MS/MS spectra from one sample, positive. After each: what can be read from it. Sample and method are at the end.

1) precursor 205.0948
<10%: m/z 147.061, 127.049 [C5H7N2O2+ (C6H6 lost)], 133.081, 155.055, 116.965, 144.042, 116.059, 118.998, 132.048, 189.919, 97.969, 115.958, 105.074
10-30%: m/z 142.063, 117.056, 130.065 [C9H8N+ indolylmethyl (quinolinium)], 170.059 [C11H8NO+ (H2O + NH3 lost)], 188.069 [C11H10NO2+ (NH3 lost)], 159.091 [C10H11N2+ tryptophan immonium], 145.083, 91.052, 131.069
30-70%: m/z 143.073, 132.080 [C9H10N+ (piece *Cc1c[nH]c2ccccc12)], 115.054 [C9H7+ (C2H6N2O2 lost)]
>70%: m/z 146.060 [C9H8NO+ (C2H5NO lost)], 118.065 [C8H8N+ (piece *c1c[nH]c2ccccc12)], 144.080 [C10H10N+ (CH3NO2 lost)]
-> [M+H]+ of C11H12N2O2, probably Tryptophan, NC(Cc1c[nH]c2ccccc12)C(=O)O. Likely class: Indoles and derivatives. Elutes at 44 s.
Candidates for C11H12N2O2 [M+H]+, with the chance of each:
- Tryptophan, NC(Cc1c[nH]c2ccccc12)C(=O)O, p=0.70
- not listed, p=0.30

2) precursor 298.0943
<10%: m/z 120.080 [C8H10N+], 119.035 [C5H3N4+], 227.115, 177.020, 142.050 [C6H8NO3+], 107.078, 227.881, 206.905, 272.862, 154.007 [C5H4N3OS+], 185.124, 90.887, 115.879, 249.903, 68.992, 103.022 [C4H7OS+], 184.070 [C7H10N3O3+], 221.111, 198.884, 183.906, 213.938
10-30%: m/z 204.031, 108.067, 107.060 [C6H7N2+]
30-70%: m/z 186.089, 221.057, 185.080 [C10H9N4+]
>70%: m/z 136.061 [C5H6N5+]
-> Best ion formula, uncertain: C11H16N5O3S+. A better scan would help confirm this. Elutes at 51 s.

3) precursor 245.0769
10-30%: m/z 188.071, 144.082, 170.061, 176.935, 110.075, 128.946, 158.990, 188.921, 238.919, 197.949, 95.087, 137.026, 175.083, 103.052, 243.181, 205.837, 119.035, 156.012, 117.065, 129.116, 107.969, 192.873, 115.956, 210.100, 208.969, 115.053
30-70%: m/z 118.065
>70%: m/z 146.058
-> Best ion formula, uncertain: C12H14NaO4+. This ion alone may not settle the call. Some main peaks are unassigned, so the spectrum may be mixed. Elutes at 59 s.

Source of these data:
Species: Homo sapiens
Mass spectrometer: maXis
Method: aqueous extract, maXis
Material: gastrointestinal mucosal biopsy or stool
Dataset: Human dataset
